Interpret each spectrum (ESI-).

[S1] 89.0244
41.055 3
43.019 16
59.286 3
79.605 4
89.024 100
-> Composition C3H5O3-; not identified further. tR 0.8 min. CE 40.
Peak formulas, by exact mass: 89.024: precursor | 43.019: C2H3O- (loss of CH2O2)

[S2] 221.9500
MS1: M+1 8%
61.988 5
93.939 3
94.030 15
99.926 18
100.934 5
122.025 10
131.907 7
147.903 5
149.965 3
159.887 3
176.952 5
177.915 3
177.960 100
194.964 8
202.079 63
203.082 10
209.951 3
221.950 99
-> Likely iron adduct ion: FeC4H7N2O3Cl-. tR 0.9 min. CE 40.

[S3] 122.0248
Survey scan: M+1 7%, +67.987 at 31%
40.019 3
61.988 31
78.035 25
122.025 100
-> Composition C6H4NO2-; not identified further. tR 0.9 min. CE 40.

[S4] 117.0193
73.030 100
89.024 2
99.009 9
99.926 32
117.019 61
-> Tentatively Succinic acid, O=C(O)CCC(=O)O (C4H6O4, [M-H]-). The spectrum may be mixed. tR 1.0 min. CE 40.
Peak formulas, by exact mass: 117.019: precursor | 99.009: C4H3O3- (loss of H2O) | 73.030: C3H5O2- (loss of CO2)
Possible structures for C4H6O4 [M-H]- (probability): Succinic acid, O=C(O)CCC(=O)O: 0.67 | other: 0.33

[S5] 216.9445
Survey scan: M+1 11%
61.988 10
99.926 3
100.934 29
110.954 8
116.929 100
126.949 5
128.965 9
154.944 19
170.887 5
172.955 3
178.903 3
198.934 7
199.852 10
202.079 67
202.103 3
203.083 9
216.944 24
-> Reads as inorganic or metal-containing ion. tR 1.0 min. CE 40.

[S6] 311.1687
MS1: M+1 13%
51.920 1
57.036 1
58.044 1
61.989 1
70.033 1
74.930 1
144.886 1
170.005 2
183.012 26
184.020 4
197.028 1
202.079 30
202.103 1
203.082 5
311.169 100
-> Ion C17H27O3S-, likely [M-H]- of C17H28O3S; structure open. tR 1.0 min. CE 40.

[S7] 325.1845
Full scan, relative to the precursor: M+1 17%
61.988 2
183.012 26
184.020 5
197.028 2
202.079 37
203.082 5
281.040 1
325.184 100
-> Best ion formula, uncertain: C18H29O3S-. tR 1.0 min. CE 40.

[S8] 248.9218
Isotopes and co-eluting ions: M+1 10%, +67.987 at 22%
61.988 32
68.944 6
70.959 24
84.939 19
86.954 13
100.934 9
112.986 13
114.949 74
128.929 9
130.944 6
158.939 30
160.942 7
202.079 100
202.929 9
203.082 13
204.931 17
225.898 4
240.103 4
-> Reads as inorganic or metal-containing ion. tR 1.1 min. CE 40.

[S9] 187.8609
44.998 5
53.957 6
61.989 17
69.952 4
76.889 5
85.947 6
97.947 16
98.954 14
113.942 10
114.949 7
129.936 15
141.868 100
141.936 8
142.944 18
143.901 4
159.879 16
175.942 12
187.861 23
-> Reads as inorganic or metal-containing ion. The spectrum may be mixed. tR 1.2 min. CE 40.

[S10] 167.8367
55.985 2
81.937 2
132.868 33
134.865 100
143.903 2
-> Reads as inorganic or metal-containing ion. tR 1.2 min. CE 40.

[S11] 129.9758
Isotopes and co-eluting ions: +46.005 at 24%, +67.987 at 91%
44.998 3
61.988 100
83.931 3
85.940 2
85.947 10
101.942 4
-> Likely salt cluster ion: CHNO5Na-. tR 1.2 min. CE 40.

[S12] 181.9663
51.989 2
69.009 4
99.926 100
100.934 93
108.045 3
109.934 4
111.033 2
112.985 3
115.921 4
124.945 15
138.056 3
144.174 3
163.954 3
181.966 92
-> Reads as inorganic or metal-containing ion. tR 1.2 min. CE 40.

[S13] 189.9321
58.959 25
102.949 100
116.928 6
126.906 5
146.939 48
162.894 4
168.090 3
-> Reads as inorganic or metal-containing ion. The spectrum may be mixed. tR 1.3 min. CE 40.

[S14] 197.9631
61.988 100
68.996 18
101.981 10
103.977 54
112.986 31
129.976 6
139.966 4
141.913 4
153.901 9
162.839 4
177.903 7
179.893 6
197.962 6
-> Likely salt cluster ion: C2NO5F3Na-. tR 1.3 min. CE 40.

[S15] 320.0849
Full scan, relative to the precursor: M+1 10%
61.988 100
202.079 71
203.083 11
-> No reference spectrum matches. Ranked ion formulas (unconfirmed): C15H12F2N3O3- (score 0.17, explains 85%); C16H16FNO3P- (score 0.09, explains 72%). tR 1.3 min. CE 40.

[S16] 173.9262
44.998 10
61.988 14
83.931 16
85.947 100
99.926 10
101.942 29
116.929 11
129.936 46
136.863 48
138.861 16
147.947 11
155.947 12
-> Reads as inorganic or metal-containing ion. tR 1.5 min. CE 40.

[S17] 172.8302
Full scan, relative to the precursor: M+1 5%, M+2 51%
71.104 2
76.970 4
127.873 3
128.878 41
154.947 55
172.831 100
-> Reads as inorganic or metal-containing ion. tR 1.5 min. CE 40.

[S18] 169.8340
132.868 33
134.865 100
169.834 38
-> Reads as inorganic or metal-containing ion. A better scan would help confirm this. tR 1.6 min. CE 40.

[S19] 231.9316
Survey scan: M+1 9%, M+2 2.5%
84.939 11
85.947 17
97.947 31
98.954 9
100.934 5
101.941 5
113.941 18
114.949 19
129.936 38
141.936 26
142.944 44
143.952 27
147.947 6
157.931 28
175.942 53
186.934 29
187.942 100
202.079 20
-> Reads as inorganic or metal-containing ion. tR 1.6 min. CE 40.

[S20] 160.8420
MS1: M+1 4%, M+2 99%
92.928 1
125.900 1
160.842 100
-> Reads as inorganic or metal-containing ion. A better scan would help confirm this. tR 1.6 min. CE 40.

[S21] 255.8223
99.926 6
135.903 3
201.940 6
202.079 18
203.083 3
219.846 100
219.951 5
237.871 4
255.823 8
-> Reads as inorganic or metal-containing ion. tR 1.6 min. CE 40.

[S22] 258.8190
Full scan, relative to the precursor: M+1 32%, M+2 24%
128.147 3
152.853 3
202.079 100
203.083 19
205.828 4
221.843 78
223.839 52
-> Reads as inorganic or metal-containing ion. tR 1.6 min. CE 40.

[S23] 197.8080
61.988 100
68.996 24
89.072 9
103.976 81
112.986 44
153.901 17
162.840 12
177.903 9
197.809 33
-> Reads as inorganic or metal-containing ion. The spectrum may be mixed. tR 1.6 min. CE 40.

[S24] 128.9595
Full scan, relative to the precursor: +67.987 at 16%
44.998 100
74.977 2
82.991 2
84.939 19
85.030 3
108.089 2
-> Likely salt cluster ion: C2H2O4K-. A better scan would help confirm this. tR 1.6 min. CE 40.

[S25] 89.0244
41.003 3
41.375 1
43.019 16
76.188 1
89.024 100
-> Composition C3H5O3-; not identified further. Possibly formed in the source. tR 1.7 min. CE 40.
Peak formulas, by exact mass: 89.024: precursor | 43.019: C2H3O- (loss of CH2O2) | 41.003: C2HO- (loss of CH4O2)

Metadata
Study organism: Gastrolobium bilobum
Acquired on: Thermo Orbitrap Exploris 240
Treatment: untreated control
Run details: material: Plant; tissue factor: Bacteria Extract; chromatography: HILIC; Acquity BEH (50 mm length × 2.1 mm i.d. 1.7 µm particle size); treatment factor: No Treatment
Title: Untargeted analysis of Gastrolobium bilobum
